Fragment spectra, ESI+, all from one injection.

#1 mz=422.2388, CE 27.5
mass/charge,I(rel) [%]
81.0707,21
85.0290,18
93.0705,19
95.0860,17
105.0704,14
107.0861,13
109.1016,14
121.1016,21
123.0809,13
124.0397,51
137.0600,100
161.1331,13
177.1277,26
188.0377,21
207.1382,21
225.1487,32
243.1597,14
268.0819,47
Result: By mass alone: 161.1331 C12H17+, 137.0600 C8H9O2+, 124.0397 C6H6NO2+, 123.0809 C8H11O+, 121.1016 C9H13+, 109.1016 C8H13+, 107.0861 C8H11+, 105.0704 C8H9+, 95.0860 C7H11+, 93.0705 C7H9+, 85.0290 C4H5O2+.

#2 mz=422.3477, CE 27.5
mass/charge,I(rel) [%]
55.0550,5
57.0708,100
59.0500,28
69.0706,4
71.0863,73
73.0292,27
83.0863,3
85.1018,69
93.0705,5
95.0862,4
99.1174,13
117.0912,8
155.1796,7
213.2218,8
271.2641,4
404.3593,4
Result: Likely formula C22H44O6 ([M+NH4]+, ion C22H48NO6+).
Fragment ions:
  m/z 55.0550 C4H7+
  m/z 57.0708 C4H9+
  m/z 59.0500 C3H7O+
  m/z 69.0706 C5H9+
  m/z 71.0863 C5H11+
  m/z 73.0292 C3H5O2+
  m/z 85.1018 C6H13+
  m/z 93.0705 C7H9+
  m/z 95.0862 C7H11+
  m/z 99.1174 C7H15+
  m/z 117.0912 C6H13O2+
  m/z 155.1796 C11H23+
  m/z 213.2218 C14H29O+

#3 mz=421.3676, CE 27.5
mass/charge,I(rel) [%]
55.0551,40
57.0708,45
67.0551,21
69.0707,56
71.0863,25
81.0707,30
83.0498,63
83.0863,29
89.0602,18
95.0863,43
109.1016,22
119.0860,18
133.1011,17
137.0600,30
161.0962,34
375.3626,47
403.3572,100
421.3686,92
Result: Likely formula C27H48O3 ([M+H]+, ion C27H49O3+).
Fragment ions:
  m/z 55.0551 C4H7+
  m/z 57.0708 C4H9+
  m/z 67.0551 C5H7+
  m/z 69.0707 C5H9+
  m/z 71.0863 C5H11+
  m/z 81.0707 C6H9+
  m/z 83.0498 C5H7O+
  m/z 83.0863 C6H11+
  m/z 95.0863 C7H11+
  m/z 109.1016 C8H13+
  m/z 119.0860 C9H11+
  m/z 133.1011 C10H13+
  m/z 137.0600 C8H9O2+
  m/z 161.0962 C11H13O+
  m/z 375.3626 C26H47O+
  m/z 403.3572 C27H47O2+
  m/z 421.3686 C27H49O3+ (precursor)

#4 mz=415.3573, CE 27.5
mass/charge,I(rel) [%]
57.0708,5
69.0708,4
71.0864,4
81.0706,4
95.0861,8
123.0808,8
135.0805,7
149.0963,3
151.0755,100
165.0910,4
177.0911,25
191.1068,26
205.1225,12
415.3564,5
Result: Formula candidates: C28H47O2+ 0.89. If C28H47O2+: main product ions: 205.1225 C13H17O2+, 191.1068 C12H15O2+, 177.0911 C11H13O2+, 165.0910 C10H13O2+, 151.0755 C9H11O2+, 135.0805 C9H11O+, 123.0808 C8H11O+, 95.0861 C7H11+, 71.0864 C5H11+, 57.0708 C4H9+.

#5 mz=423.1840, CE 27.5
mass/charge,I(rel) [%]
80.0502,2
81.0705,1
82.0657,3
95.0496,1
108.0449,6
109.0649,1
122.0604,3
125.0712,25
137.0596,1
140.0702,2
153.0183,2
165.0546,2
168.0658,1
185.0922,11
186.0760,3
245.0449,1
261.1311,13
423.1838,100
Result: Mass differences fit C6H10O5 to 261.1311. By mass alone: 168.0658 C8H10NO3+, 125.0712 C6H9N2O+, 122.0604 C7H8NO+, 108.0449 C6H6NO+, 95.0496 C6H7O+, 82.0657 C5H8N+.

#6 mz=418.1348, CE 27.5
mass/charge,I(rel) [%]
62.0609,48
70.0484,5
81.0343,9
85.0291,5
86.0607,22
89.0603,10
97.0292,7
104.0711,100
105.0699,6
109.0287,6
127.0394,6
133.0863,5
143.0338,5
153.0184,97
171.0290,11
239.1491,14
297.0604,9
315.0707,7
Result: Tentative composition C17H24NO11+.
Fragment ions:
  m/z 81.0343 C5H5O+
  m/z 85.0291 C4H5O2+
  m/z 89.0603 C4H9O2+
  m/z 97.0292 C5H5O2+
  m/z 105.0699 C8H9+
  m/z 109.0287 C6H5O2+
  m/z 127.0394 C6H7O3+
  m/z 133.0863 C6H13O3+
  m/z 143.0338 C6H7O4+
  m/z 153.0184 C7H5O4+
  m/z 171.0290 C7H7O5+
  m/z 297.0604 C13H13O8+
  m/z 315.0707 C13H15O9+

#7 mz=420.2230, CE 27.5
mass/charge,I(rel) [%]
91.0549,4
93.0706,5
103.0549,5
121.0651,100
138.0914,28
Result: Formula candidates: C19H34NO9+ 0.90. Top candidate: [M+NH4]+ of C19H30O9. If C19H34NO9+: main product ions: 121.0651 C8H9O+, 103.0549 C8H7+, 93.0706 C7H9+.

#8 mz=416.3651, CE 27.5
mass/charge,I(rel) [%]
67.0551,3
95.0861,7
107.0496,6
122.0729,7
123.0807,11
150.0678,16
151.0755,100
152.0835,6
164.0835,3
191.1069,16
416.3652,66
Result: By mass alone: 123.0807 C8H11O+, 107.0496 C7H7O+, 95.0861 C7H11+.

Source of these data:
Source given for the study: Calliandra haematocephala
Acquired on: Q Exactive
Data set: Reference metabolome of Calliandra haematocephala, several tissues, redundant spectra removed
